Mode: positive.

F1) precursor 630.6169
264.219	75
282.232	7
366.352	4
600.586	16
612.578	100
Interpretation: Tentative composition C42H80NO2+. This scan alone may not settle the call. Observed at 24.5 min.

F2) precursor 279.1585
149.023	100	C8H5O3+
262.182	4
Interpretation: C16H23O4+; most likely C16H22O4 as [M+H]+. No structure assigned. Observed at 24.9 min.
Candidates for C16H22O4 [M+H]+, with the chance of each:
Dibutyl phthalate, CCCCOC(=O)c1ccccc1C(=O)OCCCC (0.29)
Diisobutyl phthalate, CC(C)COC(=O)c1ccccc1C(=O)OCC(C)C (0.08)
Octyl hydrogen phthalate, CCCCCCCCOC(=O)c1ccccc1C(=O)O (0.06)
MEHP, CCCCC(CC)COC(=O)c1ccccc1C(=O)O (0.06)
other (0.51)

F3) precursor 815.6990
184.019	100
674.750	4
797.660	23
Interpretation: Tentative composition C47H96N2O6P+. Observed at 25.0 min.

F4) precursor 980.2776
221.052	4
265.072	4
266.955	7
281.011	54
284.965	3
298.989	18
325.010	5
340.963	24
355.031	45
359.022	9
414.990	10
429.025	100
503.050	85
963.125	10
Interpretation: Likely siloxane background ion. This scan alone may not settle the call. Observed at 24.6 min.

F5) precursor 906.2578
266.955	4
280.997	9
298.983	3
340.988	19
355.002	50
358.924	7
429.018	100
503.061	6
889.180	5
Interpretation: Likely siloxane background ion. This scan alone may not settle the call. Observed at 24.3 min.

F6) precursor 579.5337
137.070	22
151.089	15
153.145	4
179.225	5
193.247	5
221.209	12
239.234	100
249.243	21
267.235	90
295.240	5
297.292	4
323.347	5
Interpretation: The ion is C37H71O4+. This scan alone may not settle the call. Observed at 24.2 min.

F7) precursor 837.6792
146.982	10	C2H5NaO4P+
654.616	100
778.608	45	C44H86NNaO6P+ (C3H9N lost)
837.683	4	precursor
Interpretation: Probably SM 42:1;O2, C47H95N2O6P, as [M+Na]+. Observed at 24.3 min.

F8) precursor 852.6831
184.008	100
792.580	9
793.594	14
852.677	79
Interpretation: Tentative composition C50H95NO7P+. This scan alone may not settle the call. Observed at 24.2 min.

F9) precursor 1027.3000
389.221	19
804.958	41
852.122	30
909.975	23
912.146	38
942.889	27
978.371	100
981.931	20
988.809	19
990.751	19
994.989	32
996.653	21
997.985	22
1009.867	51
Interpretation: Likely siloxane background ion. This scan alone may not settle the call. Observed at 24.7 min.

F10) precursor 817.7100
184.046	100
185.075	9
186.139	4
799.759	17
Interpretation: Tentative composition C47H98N2O6P+. This scan alone may not settle the call. Observed at 24.6 min.

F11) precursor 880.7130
184.016	100	C7H7NO3P+
594.542	5
597.514	10
598.498	6
599.522	3
697.708	3
820.700	26
821.654	24
862.786	6
Interpretation: Tentative composition C52H99NO7P+. Observed at 25.0 min.

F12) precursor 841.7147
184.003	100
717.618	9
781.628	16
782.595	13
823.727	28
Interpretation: The ion is C49H98N2O6P+. This scan alone may not settle the call. Observed at 24.2 min.

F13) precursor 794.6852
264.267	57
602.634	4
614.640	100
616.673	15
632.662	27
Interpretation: The ion is C48H92NO7+. This scan alone may not settle the call. Observed at 24.4 min.

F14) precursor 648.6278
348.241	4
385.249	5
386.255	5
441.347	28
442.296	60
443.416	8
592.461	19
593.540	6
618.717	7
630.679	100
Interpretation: Tentative composition C42H82NO3+. This scan alone may not settle the call. Observed at 24.7 min.

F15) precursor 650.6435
266.284	16	C18H36N+
284.295	37	C18H38NO+
302.305	8	C18H40NO2+
366.373	3
614.624	7	C42H80NO+ (2 H2O lost)
632.634	100	C42H82NO2+ (H2O lost)
650.646	3	precursor
Interpretation: Tentatively the lipid Cer 42:1;O2 (C42H83NO3, [M+H]+). Observed at 24.7 min.

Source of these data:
MS platform: LTQ Velos ETD
Method: LC-MS/MS lipidomics, positive mode
Run type: pooled QC
Study: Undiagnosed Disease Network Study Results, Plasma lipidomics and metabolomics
